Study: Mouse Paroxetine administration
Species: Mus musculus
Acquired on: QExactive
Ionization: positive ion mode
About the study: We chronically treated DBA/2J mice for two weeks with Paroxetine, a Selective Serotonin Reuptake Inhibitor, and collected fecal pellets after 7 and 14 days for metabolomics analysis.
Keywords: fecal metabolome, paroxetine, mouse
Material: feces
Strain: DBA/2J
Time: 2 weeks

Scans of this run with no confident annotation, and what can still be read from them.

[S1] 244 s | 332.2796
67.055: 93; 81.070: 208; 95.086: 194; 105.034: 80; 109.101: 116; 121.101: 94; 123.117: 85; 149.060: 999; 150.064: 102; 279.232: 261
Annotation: Ion C18H38NO4+, likely [M+NH4]+ of C18H34O4; structure open.

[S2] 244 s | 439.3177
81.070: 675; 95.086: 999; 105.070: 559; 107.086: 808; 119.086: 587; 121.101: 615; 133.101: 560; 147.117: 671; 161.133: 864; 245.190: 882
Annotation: Best ion formula, uncertain: C24H43N2O5+. This ion alone may not settle the call.
Assigned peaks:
- m/z 81.070 C6H9+
- m/z 95.086 C7H11+
- m/z 105.070 C8H9+
- m/z 107.086 C8H11+
- m/z 119.086 C9H11+
- m/z 121.101 C9H13+
- m/z 133.101 C10H13+
- m/z 147.117 C11H15+
- m/z 161.133 C12H17+
- m/z 245.190 C17H25O+

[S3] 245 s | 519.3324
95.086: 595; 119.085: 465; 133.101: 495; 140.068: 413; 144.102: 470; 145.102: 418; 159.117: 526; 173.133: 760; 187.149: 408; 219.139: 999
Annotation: Fragments with one fitting formula: 173.133 C13H17+, 159.117 C12H15+, 145.102 C11H13+, 133.101 C10H13+, 119.085 C9H11+, 95.086 C7H11+.

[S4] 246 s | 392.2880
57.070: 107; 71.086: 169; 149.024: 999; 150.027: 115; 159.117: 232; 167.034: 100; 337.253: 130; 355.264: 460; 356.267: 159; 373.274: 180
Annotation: Fragments with one fitting formula: 159.117 C12H15+, 71.086 C5H11+, 57.070 C4H9+.

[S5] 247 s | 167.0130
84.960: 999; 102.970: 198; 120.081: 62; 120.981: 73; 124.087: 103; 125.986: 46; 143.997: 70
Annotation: Likely calcium adduct ion: CaC5H7N2O2+.

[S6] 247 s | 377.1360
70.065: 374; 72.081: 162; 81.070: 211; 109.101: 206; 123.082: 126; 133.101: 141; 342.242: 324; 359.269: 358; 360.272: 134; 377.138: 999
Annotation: Fragments with one fitting formula: 133.101 C10H13+, 109.101 C8H13+, 81.070 C6H9+, 72.081 C4H10N+, 70.065 C4H8N+.

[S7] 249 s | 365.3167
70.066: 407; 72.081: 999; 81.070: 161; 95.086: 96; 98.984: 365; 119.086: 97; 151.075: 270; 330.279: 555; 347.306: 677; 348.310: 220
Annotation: A weak lead: FA 18:3;O amide of putrescine, C22H40N2O2, [M+H]+.
Assigned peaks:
- m/z 70.066 C4H8N+
- m/z 72.081 C4H10N+
- m/z 81.070 C6H9+
- m/z 95.086 C7H11+
- m/z 119.086 C9H11+
- m/z 151.075 C9H11O2+
- m/z 330.279 C22H36NO+ (H2O + NH3 lost)
- m/z 347.306 C22H39N2O+ (H2O lost)

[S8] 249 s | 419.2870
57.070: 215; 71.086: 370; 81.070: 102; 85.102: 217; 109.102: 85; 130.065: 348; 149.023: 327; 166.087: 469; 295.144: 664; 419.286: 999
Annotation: Best ion formula, uncertain: C22H40N2NaO4+. This ion alone may not settle the call.
Assigned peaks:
- m/z 57.070 C4H9+
- m/z 71.086 C5H11+
- m/z 81.070 C6H9+
- m/z 85.102 C6H13+
- m/z 109.102 C8H13+
- m/z 130.065 C9H8N+
- m/z 149.023 C8H5O3+
- m/z 166.087 C9H12NO2+
- m/z 419.286 C22H40N2NaO4+ (precursor)

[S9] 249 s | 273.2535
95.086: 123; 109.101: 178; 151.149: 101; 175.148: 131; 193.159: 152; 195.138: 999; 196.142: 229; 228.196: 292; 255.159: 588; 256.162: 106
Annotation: Mass differences fit C2H7N to 228.196.

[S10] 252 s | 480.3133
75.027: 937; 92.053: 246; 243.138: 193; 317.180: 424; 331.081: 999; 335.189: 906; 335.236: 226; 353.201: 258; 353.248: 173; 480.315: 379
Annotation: Ion C27H46NO4S+, likely [M+H]+ of C27H45NO4S; structure open.
Assigned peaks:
- m/z 75.027 C3H7S+
- m/z 92.053 C3H10NS+
- m/z 243.138 C16H19O2+
- m/z 317.180 C16H29O4S+
- m/z 335.236 C24H31O+
- m/z 353.201 C19H31NO3S+•
- m/z 353.248 C24H33O2+
- m/z 480.315 C27H46NO4S+ (precursor)
Candidates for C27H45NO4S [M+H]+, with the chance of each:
- CSCCNC(=O)CCC(C)C1CCC2C3C(O)CC4CC(O)CCC4(C)C3CC(=O)C12C (in silico) 0.22
- none of these 0.78

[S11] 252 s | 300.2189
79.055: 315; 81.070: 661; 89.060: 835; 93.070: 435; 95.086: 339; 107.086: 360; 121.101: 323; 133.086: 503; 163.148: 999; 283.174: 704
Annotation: Ion C16H30NO4+, likely [M+NH4]+ of C16H26O4; structure open. A better scan would help confirm this.
Assigned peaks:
- m/z 79.055 C6H7+
- m/z 81.070 C6H9+
- m/z 93.070 C7H9+
- m/z 95.086 C7H11+
- m/z 107.086 C8H11+
- m/z 121.101 C9H13+
- m/z 163.148 C12H19+

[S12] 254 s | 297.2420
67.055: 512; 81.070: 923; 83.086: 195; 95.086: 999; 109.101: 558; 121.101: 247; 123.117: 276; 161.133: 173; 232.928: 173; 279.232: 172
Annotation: A weak lead: FA 18:1;O2, C18H34O4, [M+H-H2O]+.
Assigned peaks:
- m/z 67.055 C5H7+
- m/z 81.070 C6H9+
- m/z 83.086 C6H11+
- m/z 95.086 C7H11+
- m/z 109.101 C8H13+
- m/z 121.101 C9H13+
- m/z 123.117 C9H15+
- m/z 161.133 C12H17+
- m/z 279.232 C18H31O2+ (H2O lost)

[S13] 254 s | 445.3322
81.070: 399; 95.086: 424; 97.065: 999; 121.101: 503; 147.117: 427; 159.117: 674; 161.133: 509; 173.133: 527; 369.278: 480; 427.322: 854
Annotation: Mass differences fit H2O to 427.322. Fragments with one fitting formula: 173.133 C13H17+, 161.133 C12H17+, 159.117 C12H15+, 147.117 C11H15+, 121.101 C9H13+, 95.086 C7H11+, 81.070 C6H9+.

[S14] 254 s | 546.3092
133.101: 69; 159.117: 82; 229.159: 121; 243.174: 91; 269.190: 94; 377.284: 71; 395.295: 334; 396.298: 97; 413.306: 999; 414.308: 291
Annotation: Best ion formula, uncertain: C27H48NO8S+.

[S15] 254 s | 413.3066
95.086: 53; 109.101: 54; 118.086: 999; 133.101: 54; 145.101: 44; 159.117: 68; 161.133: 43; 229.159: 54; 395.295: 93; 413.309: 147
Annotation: Composition C27H41O3+; not identified further. Some main peaks are unassigned, so the spectrum may be mixed.

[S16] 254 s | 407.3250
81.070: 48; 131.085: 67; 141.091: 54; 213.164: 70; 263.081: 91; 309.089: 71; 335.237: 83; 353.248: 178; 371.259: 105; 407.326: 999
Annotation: Best ion formula, uncertain: C24H43N2O3+. This ion alone may not settle the call.

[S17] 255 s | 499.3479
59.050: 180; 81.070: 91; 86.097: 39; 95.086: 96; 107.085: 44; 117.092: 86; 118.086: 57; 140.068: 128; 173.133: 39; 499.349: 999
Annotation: Fragments with one fitting formula: 173.133 C13H17+, 118.086 C5H12NO2+, 117.092 C6H13O2+, 107.085 C8H11+, 95.086 C7H11+, 86.097 C5H12N+, 81.070 C6H9+, 59.050 C3H7O+.

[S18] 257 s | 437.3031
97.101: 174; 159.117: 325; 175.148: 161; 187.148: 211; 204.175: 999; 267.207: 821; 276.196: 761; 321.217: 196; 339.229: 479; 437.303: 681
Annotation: Best ion formula, uncertain: C24H41N2O5+.
Assigned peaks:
- m/z 97.101 C7H13+
- m/z 159.117 C12H15+
- m/z 175.148 C13H19+
- m/z 187.148 C14H19+
- m/z 204.175 C14H22N+
- m/z 267.207 C15H27N2O2+
- m/z 276.196 C17H26NO2+
- m/z 321.217 C18H29N2O3+
- m/z 339.229 C18H31N2O4+ (C6H10O lost)
- m/z 437.303 C24H41N2O5+ (precursor)

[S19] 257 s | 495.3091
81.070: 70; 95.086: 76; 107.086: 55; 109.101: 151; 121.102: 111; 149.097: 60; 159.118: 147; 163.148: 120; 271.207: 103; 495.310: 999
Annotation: Fragments with one fitting formula: 163.148 C12H19+, 159.118 C12H15+, 149.097 C10H13O+, 121.102 C9H13+, 109.101 C8H13+, 107.086 C8H11+, 95.086 C7H11+, 81.070 C6H9+.

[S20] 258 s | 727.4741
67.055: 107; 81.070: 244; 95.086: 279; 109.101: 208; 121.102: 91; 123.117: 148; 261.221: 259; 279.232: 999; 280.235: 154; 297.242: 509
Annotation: Ranked ion formulas (unconfirmed): C50H63O4+ (score 0.21, explains 91%); C38H67N2O11+ (score 0.16, explains 91%). Fragments with one fitting formula: 123.117 C9H15+, 121.102 C9H13+, 109.101 C8H13+, 95.086 C7H11+, 81.070 C6H9+, 67.055 C5H7+.

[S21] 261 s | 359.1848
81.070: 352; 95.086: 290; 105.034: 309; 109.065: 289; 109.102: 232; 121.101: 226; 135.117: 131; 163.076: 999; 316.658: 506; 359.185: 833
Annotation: Ion C19H28NaO5+, likely [M+Na]+ of C19H28O5; structure open. A better scan would help confirm this.
Assigned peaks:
- m/z 81.070 C6H9+
- m/z 95.086 C7H11+
- m/z 105.034 C7H5O+
- m/z 109.065 C7H9O+
- m/z 109.102 C8H13+
- m/z 121.101 C9H13+
- m/z 135.117 C10H15+
- m/z 163.076 C10H11O2+
- m/z 359.185 C19H28NaO5+ (precursor)

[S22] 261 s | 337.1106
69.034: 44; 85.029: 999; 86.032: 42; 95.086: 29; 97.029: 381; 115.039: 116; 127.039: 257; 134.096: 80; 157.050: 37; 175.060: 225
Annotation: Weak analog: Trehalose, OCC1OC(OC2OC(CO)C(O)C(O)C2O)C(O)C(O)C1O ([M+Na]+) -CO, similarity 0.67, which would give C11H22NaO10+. Ranked ion formulas (unconfirmed): C17H21O5S+ (score 0.46, explains 87%); C11H22NaO10+ (score 0.28, explains 85%). Fragments with one fitting formula: 134.096 C9H12N+, 115.039 C5H7O3+, 97.029 C5H5O2+, 85.029 C4H5O2+.

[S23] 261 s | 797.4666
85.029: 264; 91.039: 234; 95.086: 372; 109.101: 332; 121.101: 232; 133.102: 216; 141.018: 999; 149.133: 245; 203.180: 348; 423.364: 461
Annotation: Tentatively Soyasaponin III, CC1(C)CC(O)C2(C)CCC3(C)C(=CCC4C5(C)CCC(OC6OC(C(=O)O)C(O)C(O)C6OC6OC(CO)C(O)C(O)C6O)C(C)(CO)C5CCC43C)C2C1 or a related isomer (C42H68O14, [M+H]+).
Assigned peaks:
- m/z 85.029 C4H5O2+
- m/z 91.039 C3H7O3+
- m/z 95.086 C7H11+
- m/z 109.101 C8H13+
- m/z 121.101 C9H13+
- m/z 133.102 C10H13+
- m/z 141.018 C6H5O4+
- m/z 149.133 C11H17+
- m/z 203.180 C15H23+
- m/z 423.364 C30H47O+
Candidates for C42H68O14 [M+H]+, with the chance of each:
- Soyasaponin III, CC1(C)CC(O)C2(C)CCC3(C)C(=CCC4C5(C)CCC(OC6OC(C(=O)O)C(O)C(O)C6OC6OC(CO)C(O)C(O)C6O)C(C)(CO)C5CCC43C)C2C1 0.29
- none of these 0.71

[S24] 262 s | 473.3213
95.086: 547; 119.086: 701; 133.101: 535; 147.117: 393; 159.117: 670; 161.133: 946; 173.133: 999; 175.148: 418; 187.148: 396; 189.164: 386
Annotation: Ranked ion formulas (unconfirmed): C24H45N2O7+ (score 0.68, explains 91%). The first would be C24H44N2O7 as [M+H]+. Assuming C24H45N2O7+: main product ions: 189.164 C14H21+, 187.148 C14H19+, 175.148 C13H19+, 173.133 C13H17+, 161.133 C12H17+, 159.117 C12H15+, 147.117 C11H15+, 133.101 C10H13+, 119.086 C9H11+, 95.086 C7H11+.

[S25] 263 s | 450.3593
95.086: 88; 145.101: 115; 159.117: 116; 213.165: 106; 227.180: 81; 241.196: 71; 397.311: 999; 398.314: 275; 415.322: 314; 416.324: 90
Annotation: Ion C27H48NO4+, likely [M+NH4]+ of C27H44O4; structure open. Likely class: Steroids and steroid derivatives.
Assigned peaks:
- m/z 95.086 C7H11+
- m/z 145.101 C11H13+
- m/z 159.117 C12H15+
- m/z 213.165 C16H21+
- m/z 227.180 C17H23+
- m/z 241.196 C18H25+
- m/z 397.311 C27H41O2+ (2 H2O + NH3 lost)
- m/z 415.322 C27H43O3+ (H2O + NH3 lost)
Candidates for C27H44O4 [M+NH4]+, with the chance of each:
- 3beta,7alpha-Dihydroxy-5-cholestenoate, CC(CCCC(C)C1CCC2C3C(O)C=C4CC(O)CCC4(C)C3CCC12C)C(=O)O 0.17
- CC(CCCC(C)C1CCC2C3=CCC4CC(O)CCC4(C)C3CC(O)C21C)C(=O)O (in silico) 0.03
- none of these 0.80

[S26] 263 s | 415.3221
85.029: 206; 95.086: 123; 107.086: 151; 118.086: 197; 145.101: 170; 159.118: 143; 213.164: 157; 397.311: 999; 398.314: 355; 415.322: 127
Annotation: [M+H-2H2O]+ of C27H46O5; probably trihydroxycholestanoic acid, CC(CCCC(C)C1CCC2C3C(O)CC4CC(O)CCC4(C)C3CC(O)C12C)C(=O)O or a near isomer.
Assigned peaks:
- m/z 85.029 C4H5O2+
- m/z 95.086 C7H11+
- m/z 107.086 C8H11+
- m/z 145.101 C11H13+
- m/z 159.118 C12H15+
- m/z 213.164 C16H21+
- m/z 397.311 C27H41O2+ (H2O lost)
- m/z 415.322 C27H43O3+ (precursor)
Candidates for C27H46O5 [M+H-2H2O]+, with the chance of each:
- trihydroxycholestanoic acid, CC(CCCC(C)C1CCC2C3C(O)CC4CC(O)CCC4(C)C3CC(O)C12C)C(=O)O 0.21
- CC(CCCC(C)C1CC(O)C2C3C(O)CC4CC(O)CCC4(C)C3CCC12C)C(=O)O 0.06
- CCC1C(O)C2C(CC(O)C3(C)C(C(C)CC(C)C(=O)O)CCC23)C2(C)CCC(O)CC12 0.04
- none of these 0.69

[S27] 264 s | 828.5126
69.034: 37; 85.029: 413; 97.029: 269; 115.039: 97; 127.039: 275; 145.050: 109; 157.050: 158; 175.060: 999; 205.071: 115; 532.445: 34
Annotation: Ion C43H74NO14+, likely [M+NH4]+ of C43H70O14; structure open.
Assigned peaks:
- m/z 85.029 C4H5O2+
- m/z 97.029 C5H5O2+
- m/z 115.039 C5H7O3+
- m/z 127.039 C6H7O3+
- m/z 145.050 C6H9O4+
- m/z 157.050 C7H9O4+
- m/z 175.060 C7H11O5+
- m/z 205.071 C8H13O6+

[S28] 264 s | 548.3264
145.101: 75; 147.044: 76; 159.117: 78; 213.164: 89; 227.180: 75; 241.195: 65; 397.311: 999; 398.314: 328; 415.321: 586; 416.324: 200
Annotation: Ion C27H50NO8S+, likely [M+NH4]+ of C27H46O8S; structure open.

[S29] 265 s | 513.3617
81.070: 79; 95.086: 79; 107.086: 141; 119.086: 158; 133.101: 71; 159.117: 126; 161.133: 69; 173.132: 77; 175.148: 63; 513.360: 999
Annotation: Fragments with one fitting formula: 173.132 C13H17+, 161.133 C12H17+, 159.117 C12H15+, 133.101 C10H13+, 119.086 C9H11+, 107.086 C8H11+, 95.086 C7H11+, 81.070 C6H9+.

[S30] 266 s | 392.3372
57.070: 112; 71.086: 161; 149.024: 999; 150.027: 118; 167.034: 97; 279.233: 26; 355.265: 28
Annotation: Fragments with one fitting formula: 71.086 C5H11+, 57.070 C4H9+.
